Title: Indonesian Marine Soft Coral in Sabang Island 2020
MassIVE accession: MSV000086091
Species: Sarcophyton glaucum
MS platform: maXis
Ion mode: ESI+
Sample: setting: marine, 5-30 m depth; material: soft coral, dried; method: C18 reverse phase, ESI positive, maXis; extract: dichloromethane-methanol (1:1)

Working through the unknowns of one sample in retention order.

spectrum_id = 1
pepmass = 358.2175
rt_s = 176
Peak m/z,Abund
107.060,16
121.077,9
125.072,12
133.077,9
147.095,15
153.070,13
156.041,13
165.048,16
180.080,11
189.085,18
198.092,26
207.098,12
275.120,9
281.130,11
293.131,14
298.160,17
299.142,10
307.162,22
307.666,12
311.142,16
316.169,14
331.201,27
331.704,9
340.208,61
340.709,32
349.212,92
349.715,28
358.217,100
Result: Losses from the precursor: C3H6 to 316.169.

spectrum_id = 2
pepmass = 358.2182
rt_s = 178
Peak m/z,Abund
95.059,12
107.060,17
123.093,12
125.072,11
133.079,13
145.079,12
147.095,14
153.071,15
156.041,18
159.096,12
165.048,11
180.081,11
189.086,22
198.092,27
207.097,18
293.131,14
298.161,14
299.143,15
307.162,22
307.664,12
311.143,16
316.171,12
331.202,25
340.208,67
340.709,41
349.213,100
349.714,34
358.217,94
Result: Losses from the precursor: H2O to 340.208, C3H6 to 316.171, C3H9N to 299.143.

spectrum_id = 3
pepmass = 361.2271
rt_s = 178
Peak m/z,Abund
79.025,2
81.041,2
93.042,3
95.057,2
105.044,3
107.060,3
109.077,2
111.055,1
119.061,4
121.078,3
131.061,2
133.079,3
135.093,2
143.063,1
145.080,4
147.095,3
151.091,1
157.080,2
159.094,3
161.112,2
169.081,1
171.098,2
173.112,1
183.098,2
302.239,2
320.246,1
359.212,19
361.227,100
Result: Small ions: 119.061 C7H7N2+, 111.055 C5H7N2O+, 109.077 C6H9N2+.

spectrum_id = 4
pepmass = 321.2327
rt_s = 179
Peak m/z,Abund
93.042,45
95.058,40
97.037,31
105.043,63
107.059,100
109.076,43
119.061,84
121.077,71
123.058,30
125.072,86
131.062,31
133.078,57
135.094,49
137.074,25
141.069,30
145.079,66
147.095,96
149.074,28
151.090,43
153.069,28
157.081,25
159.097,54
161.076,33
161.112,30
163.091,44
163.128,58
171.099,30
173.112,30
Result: Small ions: 109.076 C6H9N2+.

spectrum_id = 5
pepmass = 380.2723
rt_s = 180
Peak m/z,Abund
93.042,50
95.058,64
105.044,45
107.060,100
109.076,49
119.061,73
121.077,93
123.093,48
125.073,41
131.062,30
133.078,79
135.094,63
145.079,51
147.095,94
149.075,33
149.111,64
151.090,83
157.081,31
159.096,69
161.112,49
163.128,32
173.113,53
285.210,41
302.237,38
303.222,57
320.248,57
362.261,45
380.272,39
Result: Losses from the precursor: H2O to 362.261. Small ions: 119.061 C7H7N2+, 109.076 C6H9N2+, 107.060 C6H7N2+.

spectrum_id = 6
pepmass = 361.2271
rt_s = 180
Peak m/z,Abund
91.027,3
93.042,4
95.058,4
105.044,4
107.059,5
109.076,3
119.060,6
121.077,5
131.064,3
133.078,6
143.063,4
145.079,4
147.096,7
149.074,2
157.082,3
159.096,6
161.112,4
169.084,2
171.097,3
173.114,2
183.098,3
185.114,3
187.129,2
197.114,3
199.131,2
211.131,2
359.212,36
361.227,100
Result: Small ions: 119.060 C7H7N2+, 109.076 C6H9N2+.

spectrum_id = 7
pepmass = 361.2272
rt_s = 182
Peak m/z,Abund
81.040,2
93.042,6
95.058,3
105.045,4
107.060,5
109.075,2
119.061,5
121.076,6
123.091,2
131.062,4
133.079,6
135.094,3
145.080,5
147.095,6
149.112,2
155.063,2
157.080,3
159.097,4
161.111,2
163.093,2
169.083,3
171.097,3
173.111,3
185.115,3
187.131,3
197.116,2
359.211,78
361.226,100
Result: Small ions: 119.061 C7H7N2+, 105.045 C6H5N2+. Tentative formulas, best first: C16H33N4O3S+, score 0.30.

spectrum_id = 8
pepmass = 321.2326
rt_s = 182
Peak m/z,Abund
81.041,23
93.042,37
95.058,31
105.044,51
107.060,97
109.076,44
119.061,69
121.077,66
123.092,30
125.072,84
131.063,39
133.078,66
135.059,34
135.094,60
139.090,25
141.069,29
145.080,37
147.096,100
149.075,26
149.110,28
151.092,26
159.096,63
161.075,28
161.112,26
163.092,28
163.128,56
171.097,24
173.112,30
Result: Small ions: 109.076 C6H9N2+, 107.060 C6H7N2+.

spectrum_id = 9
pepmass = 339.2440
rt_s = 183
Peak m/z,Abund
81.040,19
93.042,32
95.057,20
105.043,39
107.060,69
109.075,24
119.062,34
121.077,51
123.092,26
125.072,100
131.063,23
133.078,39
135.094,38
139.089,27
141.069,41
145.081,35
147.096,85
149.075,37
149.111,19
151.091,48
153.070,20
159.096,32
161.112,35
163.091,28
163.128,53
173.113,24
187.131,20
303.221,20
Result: Losses from the precursor: 2 H2O to 303.221. Small ions: 123.092 C7H11N2+, 107.060 C6H7N2+.

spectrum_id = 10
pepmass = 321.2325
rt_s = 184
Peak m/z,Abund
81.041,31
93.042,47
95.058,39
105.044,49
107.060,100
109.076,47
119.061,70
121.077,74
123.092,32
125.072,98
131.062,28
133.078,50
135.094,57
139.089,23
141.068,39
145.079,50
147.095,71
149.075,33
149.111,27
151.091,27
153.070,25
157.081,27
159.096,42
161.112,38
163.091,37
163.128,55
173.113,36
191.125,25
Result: Small ions: 119.061 C7H7N2+, 109.076 C6H9N2+.

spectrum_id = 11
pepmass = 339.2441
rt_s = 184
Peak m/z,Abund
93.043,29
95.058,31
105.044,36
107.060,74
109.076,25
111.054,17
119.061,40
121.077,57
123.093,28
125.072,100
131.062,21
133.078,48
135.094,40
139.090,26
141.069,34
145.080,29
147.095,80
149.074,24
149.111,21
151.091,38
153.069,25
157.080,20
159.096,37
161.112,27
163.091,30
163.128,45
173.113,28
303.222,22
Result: Losses from the precursor: 2 H2O to 303.222. Small ions: 119.061 C7H7N2+, 109.076 C6H9N2+, 105.044 C6H5N2+.

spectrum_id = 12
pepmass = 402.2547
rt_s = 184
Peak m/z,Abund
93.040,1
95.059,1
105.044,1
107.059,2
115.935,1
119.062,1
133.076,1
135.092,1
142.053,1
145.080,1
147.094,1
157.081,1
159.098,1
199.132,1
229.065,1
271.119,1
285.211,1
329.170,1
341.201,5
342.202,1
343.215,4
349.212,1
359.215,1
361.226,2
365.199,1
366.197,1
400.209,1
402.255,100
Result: No confident match or formula.

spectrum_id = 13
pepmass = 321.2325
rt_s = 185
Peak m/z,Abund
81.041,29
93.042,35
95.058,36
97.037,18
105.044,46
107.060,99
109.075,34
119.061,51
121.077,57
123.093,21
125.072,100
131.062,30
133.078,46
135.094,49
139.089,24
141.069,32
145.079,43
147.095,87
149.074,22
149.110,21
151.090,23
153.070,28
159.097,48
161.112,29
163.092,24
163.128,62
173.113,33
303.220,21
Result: Small ions: 119.061 C7H7N2+.

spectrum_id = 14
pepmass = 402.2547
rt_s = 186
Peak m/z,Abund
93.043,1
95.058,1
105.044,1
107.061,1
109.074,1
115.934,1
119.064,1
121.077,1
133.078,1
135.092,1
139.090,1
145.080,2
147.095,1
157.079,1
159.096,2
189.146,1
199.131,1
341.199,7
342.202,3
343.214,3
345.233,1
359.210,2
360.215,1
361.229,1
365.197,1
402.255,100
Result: Small ions: 107.061 C6H7N2+.

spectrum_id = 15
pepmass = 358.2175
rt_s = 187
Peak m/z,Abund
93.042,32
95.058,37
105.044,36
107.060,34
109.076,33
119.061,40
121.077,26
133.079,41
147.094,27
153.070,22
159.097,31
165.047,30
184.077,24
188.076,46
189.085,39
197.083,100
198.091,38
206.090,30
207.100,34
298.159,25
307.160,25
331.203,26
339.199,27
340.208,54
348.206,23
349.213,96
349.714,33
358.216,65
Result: Small ions: 119.061 C7H7N2+, 109.076 C6H9N2+, 107.060 C6H7N2+.

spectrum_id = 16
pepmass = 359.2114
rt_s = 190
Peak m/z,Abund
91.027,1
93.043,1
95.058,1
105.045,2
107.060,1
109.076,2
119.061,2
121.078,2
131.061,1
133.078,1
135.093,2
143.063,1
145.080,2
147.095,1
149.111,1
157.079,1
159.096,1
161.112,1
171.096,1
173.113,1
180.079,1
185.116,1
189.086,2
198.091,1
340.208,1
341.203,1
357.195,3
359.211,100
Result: Small ions: 109.076 C6H9N2+, 105.045 C6H5N2+.

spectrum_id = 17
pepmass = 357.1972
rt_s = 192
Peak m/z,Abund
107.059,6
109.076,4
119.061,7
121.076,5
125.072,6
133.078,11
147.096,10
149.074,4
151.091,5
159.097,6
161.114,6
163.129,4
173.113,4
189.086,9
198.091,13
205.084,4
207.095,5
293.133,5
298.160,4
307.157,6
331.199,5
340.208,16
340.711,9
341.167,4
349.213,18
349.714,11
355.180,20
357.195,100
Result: Small ions: 109.076 C6H9N2+.

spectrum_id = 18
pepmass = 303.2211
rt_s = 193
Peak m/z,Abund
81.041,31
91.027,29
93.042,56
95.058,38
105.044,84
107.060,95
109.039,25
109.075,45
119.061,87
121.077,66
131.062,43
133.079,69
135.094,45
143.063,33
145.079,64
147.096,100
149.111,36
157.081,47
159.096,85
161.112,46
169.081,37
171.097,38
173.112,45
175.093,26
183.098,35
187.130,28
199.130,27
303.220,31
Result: Unassigned.

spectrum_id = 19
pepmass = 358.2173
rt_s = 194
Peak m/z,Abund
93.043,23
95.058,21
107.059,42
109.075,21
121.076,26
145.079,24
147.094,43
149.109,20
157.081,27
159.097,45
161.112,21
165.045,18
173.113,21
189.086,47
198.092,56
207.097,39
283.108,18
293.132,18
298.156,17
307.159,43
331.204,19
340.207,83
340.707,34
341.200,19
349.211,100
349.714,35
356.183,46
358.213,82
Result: Losses from the precursor: H2O to 340.207.
